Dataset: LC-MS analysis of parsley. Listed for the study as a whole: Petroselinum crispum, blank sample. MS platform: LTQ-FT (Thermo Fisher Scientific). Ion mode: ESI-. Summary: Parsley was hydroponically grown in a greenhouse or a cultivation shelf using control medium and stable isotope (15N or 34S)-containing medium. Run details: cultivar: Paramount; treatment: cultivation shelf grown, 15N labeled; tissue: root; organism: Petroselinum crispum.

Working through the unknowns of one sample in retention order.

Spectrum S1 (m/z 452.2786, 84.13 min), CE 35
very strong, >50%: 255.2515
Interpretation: Composition C21H43NO7P-; not identified further. A better scan would help confirm this.

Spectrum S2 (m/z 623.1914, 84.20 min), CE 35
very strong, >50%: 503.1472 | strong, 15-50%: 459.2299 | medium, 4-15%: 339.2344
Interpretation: Candidate ion formulas, none certain: C29H36O13P- (score 0.17, explains 84%). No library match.

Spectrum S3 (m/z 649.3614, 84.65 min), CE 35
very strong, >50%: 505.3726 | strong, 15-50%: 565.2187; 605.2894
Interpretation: Candidate ion formulas, none certain: C32H57O11S- (score 0.11, explains 32%). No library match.

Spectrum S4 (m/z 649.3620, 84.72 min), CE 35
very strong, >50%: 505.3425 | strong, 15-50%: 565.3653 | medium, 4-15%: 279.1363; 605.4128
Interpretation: Candidate ion formulas, none certain: C34H54N2O8P- (score 0.16, explains 83%). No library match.

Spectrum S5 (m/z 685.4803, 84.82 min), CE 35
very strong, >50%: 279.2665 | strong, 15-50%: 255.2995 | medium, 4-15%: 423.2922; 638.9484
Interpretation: Ion formula probably C38H70O8P-. A better scan would help confirm this. Much of the strong signal is not assigned to this ion.

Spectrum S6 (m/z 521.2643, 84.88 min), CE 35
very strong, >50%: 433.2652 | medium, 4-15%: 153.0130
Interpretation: Candidate ion formulas, none certain: C31H38FN2O2S- (score 0.41, explains 70%). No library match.

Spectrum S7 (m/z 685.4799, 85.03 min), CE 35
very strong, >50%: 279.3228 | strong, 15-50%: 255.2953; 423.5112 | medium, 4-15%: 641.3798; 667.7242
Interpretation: Ion formula probably C38H70O8P-. A better scan would help confirm this. Much of the strong signal is not assigned to this ion.

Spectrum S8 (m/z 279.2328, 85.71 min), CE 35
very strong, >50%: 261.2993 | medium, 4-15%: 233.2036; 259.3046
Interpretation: Ion formula probably C18H31O2-. Much of the strong signal is not assigned to this ion.

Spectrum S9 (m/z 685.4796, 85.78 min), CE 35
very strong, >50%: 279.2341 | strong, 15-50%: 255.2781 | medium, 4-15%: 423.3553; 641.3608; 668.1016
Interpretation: Likely CCCCCC=CCC=CCCCCCCCC(=O)OC(COC(=O)CCCCCCCCCCCCCCC)COP(=O)(O)OC or a close isomer (C38H71O8P, [M-H]-).
Annotated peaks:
- 279.2341: C18H31O2-

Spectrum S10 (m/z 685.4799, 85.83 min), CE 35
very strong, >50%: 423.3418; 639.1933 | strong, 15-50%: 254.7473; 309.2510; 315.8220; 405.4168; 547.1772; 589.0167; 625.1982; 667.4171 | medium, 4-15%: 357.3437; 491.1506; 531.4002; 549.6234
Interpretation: Ion formula probably C38H70O8P-. A better scan would help confirm this. Much of the strong signal is not assigned to this ion.

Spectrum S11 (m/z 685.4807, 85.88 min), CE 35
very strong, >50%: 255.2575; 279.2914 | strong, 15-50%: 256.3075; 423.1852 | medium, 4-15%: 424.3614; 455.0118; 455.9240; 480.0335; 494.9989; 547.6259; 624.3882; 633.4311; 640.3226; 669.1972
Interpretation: Ion formula probably C38H70O8P-. A better scan would help confirm this. Much of the strong signal is not assigned to this ion.

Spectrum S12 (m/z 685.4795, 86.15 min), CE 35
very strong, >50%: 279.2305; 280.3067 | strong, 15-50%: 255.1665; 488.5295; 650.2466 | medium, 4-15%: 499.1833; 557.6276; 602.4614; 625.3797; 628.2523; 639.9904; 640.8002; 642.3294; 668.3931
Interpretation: Ion formula probably C38H70O8P-. Much of the strong signal is not assigned to this ion.

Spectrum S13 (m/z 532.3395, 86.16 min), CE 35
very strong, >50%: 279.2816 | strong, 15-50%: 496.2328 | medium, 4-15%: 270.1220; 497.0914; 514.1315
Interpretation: Candidate ion formulas, none certain: C29H46N3O6- (score 0.19, explains 42%). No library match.

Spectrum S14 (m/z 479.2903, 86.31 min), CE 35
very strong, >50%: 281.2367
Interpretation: Candidate ion formulas, none certain: C29H39N2O4- (score 0.13, explains 83%). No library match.

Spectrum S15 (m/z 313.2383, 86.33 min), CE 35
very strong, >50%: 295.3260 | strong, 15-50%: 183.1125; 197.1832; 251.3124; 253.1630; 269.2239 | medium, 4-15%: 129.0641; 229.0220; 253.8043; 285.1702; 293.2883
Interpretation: Ion formula probably C18H33O4-. Much of the strong signal is not assigned to this ion.

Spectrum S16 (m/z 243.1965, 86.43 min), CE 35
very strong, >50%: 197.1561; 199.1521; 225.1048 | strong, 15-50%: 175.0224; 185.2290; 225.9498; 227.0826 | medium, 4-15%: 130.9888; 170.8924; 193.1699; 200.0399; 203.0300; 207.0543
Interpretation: Ion formula probably C14H27O3-. Much of the strong signal is not assigned to this ion.

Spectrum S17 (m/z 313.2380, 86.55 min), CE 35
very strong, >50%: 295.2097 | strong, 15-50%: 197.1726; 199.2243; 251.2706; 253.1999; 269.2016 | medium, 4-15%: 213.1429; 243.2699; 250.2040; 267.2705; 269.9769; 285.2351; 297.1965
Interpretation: Ion formula probably C18H33O4-. Much of the strong signal is not assigned to this ion.

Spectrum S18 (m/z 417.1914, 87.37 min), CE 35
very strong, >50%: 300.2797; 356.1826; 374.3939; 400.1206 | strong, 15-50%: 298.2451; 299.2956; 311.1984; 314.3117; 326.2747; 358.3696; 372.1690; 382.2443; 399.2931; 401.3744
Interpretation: Ion formula probably C23H29O7-. Much of the strong signal is not assigned to this ion.

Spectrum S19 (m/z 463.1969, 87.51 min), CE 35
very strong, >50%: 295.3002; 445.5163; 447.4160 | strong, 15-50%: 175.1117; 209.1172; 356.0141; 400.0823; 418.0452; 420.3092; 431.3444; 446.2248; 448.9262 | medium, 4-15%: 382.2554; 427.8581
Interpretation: Ion formula probably C24H31O9-. Much of the strong signal is not assigned to this ion.

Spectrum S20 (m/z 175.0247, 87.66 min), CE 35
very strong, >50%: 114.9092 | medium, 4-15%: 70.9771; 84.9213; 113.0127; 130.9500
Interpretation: Ion formula probably C6H7O6-. A better scan would help confirm this. Much of the strong signal is not assigned to this ion.

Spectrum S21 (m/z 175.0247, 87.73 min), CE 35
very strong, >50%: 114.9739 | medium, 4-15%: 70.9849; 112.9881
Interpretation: Ion formula probably C6H7O6-. A better scan would help confirm this. Much of the strong signal is not assigned to this ion.

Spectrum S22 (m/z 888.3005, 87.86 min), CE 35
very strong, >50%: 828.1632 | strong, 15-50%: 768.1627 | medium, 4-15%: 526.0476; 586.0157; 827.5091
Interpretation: Ion formula probably C47H51ClNO14-. Much of the strong signal is not assigned to this ion.

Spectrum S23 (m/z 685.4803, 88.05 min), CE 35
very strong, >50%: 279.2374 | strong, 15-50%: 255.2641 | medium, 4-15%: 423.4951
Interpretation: Ion formula probably C38H70O8P-. Much of the strong signal is not assigned to this ion.

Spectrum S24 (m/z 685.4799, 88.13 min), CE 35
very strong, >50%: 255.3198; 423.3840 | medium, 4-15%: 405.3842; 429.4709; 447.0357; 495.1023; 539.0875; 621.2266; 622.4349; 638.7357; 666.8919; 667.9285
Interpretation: Ion formula probably C38H70O8P-. A better scan would help confirm this. Much of the strong signal is not assigned to this ion.

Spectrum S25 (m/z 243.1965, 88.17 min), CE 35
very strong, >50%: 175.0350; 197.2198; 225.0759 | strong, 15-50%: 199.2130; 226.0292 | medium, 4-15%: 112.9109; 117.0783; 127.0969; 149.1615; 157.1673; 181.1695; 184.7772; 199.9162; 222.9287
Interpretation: Ion formula probably C14H27O3-. Much of the strong signal is not assigned to this ion.

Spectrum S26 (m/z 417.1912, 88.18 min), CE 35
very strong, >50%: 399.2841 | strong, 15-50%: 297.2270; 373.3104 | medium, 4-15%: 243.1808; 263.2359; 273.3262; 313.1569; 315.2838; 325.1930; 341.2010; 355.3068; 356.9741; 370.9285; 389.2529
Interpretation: Ion formula probably C23H29O7-. Much of the strong signal is not assigned to this ion.

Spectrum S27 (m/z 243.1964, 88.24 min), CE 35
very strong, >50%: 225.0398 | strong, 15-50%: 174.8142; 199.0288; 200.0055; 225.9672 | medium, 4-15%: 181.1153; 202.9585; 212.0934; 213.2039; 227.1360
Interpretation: Ion formula probably C14H27O3-. Much of the strong signal is not assigned to this ion.

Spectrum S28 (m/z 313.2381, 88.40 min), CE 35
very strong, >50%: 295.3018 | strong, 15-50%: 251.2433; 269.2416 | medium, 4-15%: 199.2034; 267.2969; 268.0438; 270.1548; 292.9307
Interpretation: Ion formula probably C18H33O4-. Much of the strong signal is not assigned to this ion.

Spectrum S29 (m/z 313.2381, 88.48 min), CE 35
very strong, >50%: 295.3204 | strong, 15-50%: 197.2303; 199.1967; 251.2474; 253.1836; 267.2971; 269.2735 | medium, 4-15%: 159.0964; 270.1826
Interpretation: Ion formula probably C18H33O4-. Much of the strong signal is not assigned to this ion.
